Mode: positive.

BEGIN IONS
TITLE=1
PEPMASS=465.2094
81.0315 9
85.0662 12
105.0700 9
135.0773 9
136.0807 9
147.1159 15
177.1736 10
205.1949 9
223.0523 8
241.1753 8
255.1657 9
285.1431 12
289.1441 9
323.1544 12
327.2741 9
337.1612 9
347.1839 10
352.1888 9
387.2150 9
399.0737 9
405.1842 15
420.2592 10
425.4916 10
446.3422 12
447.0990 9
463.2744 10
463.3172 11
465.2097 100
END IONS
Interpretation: Tentative composition C22H34NaO9+. A better scan would help confirm this. It comes off at 4.8 min.

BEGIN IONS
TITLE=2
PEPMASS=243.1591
81.0679 20
82.0733 11
123.1167 100 C9H15+
124.1140 8
183.1386 13 C11H19O2+
184.1756 9
202.2148 10
214.9983 9
221.1938 14
224.1620 7
226.9262 11
231.0982 10
END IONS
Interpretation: C13H23O4+; most likely C13H22O4 as [M+H]+. No structure assigned. A better scan would help confirm this. It comes off at 5.0 min.

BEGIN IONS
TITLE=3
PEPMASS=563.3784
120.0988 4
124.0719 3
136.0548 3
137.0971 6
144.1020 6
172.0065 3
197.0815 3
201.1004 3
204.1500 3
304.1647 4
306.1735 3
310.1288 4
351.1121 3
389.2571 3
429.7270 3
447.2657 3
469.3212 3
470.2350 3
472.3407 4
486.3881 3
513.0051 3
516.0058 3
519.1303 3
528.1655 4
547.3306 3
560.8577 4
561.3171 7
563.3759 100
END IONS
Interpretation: Tentative composition C27H56NaO10+. This ion alone may not settle the call. It comes off at 4.7 min.

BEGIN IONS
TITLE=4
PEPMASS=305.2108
123.1155 13
149.0965 100 C10H13O+
149.1685 7
150.0998 6
169.1236 20
171.0422 7
185.1133 7
205.0354 6
211.1480 7 C16H19+
212.9174 6
219.1316 5
226.1673 6
241.1091 10
252.9586 5
253.9597 7
261.1855 5 C17H25O2+
269.1539 10
269.2084 5
283.0681 6
287.9475 8
END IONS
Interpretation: Tentative composition C19H29O3+. It comes off at 4.5 min.

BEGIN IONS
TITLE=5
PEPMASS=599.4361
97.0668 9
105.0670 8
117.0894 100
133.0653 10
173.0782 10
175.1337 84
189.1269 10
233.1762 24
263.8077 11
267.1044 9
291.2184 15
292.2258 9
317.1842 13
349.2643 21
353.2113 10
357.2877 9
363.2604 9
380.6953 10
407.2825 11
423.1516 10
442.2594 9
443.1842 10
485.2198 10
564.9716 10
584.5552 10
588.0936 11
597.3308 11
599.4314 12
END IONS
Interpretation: The ion is C30H63O11+. A better scan would help confirm this. It comes off at 5.0 min.

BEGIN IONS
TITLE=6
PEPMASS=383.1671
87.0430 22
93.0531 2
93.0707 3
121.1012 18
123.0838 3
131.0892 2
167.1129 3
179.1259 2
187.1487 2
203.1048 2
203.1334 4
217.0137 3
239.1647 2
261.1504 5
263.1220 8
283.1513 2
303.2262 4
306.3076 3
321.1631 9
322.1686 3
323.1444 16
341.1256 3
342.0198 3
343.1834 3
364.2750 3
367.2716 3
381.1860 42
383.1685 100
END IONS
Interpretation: Tentative composition C17H28NaO8+. A better scan would help confirm this. It comes off at 4.6 min.

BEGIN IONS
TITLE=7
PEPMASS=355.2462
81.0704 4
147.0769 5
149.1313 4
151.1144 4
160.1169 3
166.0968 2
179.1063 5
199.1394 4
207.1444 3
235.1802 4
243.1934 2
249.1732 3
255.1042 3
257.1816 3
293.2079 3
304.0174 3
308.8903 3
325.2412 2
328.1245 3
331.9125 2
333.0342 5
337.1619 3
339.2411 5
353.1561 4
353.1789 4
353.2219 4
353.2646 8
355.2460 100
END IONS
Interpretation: The ion is C18H36NaO5+. This ion alone may not settle the call. It comes off at 4.8 min.

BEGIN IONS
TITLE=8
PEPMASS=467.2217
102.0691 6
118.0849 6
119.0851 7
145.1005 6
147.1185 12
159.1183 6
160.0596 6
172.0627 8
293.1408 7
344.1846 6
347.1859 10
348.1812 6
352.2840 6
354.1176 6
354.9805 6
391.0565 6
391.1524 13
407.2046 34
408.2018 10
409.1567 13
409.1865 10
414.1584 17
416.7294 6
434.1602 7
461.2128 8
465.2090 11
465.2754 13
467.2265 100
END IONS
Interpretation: Tentative composition C22H36NaO9+. A better scan would help confirm this. It comes off at 4.9 min.

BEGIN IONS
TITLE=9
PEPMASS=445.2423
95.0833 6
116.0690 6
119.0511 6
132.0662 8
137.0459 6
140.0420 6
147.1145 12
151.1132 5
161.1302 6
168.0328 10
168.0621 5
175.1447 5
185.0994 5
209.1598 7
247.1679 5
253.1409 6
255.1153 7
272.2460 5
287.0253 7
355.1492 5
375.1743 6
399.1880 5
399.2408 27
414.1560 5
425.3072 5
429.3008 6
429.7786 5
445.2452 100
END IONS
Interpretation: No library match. No confident formula. Fragments with one fitting formula: 132.0662 C5H10NO3+. It comes off at 5.0 min.

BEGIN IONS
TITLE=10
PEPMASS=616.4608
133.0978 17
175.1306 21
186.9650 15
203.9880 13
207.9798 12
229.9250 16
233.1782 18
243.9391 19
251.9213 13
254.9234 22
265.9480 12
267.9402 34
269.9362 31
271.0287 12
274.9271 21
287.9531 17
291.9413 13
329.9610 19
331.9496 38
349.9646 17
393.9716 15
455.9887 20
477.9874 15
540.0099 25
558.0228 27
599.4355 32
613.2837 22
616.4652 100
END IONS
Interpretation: Tentative composition C30H66NO11+. A better scan would help confirm this. Much of the strong signal is not assigned to this ion. It comes off at 5.0 min.

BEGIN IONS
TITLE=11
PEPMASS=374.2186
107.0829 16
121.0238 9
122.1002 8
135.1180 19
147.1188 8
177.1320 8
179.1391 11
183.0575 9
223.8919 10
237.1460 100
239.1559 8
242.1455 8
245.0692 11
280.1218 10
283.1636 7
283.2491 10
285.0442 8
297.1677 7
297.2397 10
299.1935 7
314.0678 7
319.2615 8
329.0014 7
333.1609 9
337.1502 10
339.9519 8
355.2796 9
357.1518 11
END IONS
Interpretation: Tentative composition C18H32NO7+. A better scan would help confirm this. Much of the strong signal is not assigned to this ion. It comes off at 4.6 min.

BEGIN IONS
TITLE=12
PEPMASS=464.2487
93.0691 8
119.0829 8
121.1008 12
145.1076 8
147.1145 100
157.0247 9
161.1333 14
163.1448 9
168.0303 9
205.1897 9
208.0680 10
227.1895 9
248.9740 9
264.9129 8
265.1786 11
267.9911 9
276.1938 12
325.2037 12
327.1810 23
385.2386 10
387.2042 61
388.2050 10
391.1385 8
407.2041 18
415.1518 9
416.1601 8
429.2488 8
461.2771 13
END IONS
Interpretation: Tentative composition C21H38NO10+. A better scan would help confirm this. It comes off at 4.9 min.

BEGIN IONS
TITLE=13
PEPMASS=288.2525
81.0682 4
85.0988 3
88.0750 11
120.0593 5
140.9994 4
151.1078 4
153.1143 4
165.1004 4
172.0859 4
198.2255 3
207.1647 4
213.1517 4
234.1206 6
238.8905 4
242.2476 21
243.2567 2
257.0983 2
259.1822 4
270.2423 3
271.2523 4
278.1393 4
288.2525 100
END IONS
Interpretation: C16H34NO3+; most likely C16H33NO3 as [M+H]+. No structure assigned. It comes off at 4.8 min.

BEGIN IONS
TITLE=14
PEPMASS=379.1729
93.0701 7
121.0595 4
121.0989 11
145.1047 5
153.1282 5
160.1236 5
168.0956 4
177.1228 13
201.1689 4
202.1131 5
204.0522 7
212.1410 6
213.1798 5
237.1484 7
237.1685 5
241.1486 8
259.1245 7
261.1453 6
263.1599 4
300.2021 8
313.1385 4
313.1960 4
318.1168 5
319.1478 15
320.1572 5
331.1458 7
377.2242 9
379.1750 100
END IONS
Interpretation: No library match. No confident formula. Fragments with one fitting formula: 93.0701 C7H9+. It comes off at 4.6 min.

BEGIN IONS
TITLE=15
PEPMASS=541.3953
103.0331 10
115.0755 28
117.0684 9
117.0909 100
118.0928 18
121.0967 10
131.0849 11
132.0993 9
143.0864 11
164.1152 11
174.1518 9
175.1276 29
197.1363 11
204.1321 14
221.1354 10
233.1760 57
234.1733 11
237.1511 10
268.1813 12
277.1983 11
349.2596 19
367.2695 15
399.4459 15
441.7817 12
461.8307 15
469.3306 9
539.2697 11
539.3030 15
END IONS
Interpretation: Tentative composition C27H57O10+. It comes off at 4.7 min.

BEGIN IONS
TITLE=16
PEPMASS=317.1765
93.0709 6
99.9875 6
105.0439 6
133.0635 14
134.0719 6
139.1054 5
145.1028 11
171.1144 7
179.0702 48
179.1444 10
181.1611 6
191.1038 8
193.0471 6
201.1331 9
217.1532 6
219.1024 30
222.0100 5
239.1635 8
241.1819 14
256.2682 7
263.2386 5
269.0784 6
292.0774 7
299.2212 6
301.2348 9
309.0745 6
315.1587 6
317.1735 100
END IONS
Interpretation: The ion is C19H25O4+. A better scan would help confirm this. It comes off at 5.0 min.

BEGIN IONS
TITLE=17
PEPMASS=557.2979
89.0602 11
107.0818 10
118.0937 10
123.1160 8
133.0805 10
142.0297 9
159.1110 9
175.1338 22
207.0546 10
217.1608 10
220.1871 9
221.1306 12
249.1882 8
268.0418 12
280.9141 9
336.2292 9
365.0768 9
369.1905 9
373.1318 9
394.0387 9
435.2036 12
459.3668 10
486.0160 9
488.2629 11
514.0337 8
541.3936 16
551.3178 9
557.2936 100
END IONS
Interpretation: Tentative composition C25H49O11S+. This spectrum alone may not be enough to confirm it. It comes off at 4.7 min.

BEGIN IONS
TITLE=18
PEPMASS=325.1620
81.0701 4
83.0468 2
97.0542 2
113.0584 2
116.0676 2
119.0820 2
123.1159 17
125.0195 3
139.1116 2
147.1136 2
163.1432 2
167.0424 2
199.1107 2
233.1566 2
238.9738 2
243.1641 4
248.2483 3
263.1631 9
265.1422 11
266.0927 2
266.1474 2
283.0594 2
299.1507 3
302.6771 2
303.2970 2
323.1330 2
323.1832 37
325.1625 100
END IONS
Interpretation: Tentative composition C15H26NaO6+. A better scan would help confirm this. It comes off at 5.0 min.

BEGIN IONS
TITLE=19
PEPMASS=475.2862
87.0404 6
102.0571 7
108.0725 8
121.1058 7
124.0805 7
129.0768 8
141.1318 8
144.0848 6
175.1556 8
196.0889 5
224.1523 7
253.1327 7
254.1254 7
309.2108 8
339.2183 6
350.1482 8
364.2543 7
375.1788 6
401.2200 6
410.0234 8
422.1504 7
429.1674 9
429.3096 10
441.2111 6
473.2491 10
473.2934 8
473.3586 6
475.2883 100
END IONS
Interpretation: Tentative composition C28H43O4S+. A better scan would help confirm this. It comes off at 4.6 min.

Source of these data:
Species: Homo sapiens
MS platform: maXis
Preparation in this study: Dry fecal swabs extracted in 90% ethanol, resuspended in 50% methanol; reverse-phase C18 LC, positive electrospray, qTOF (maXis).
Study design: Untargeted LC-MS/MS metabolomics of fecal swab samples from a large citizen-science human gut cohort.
Clinical group: unhealthy (not otherwise specified)
Extract: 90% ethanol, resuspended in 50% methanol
Material: feces
Project: AmericanGut3K dataset
Keywords: Fecal
Repository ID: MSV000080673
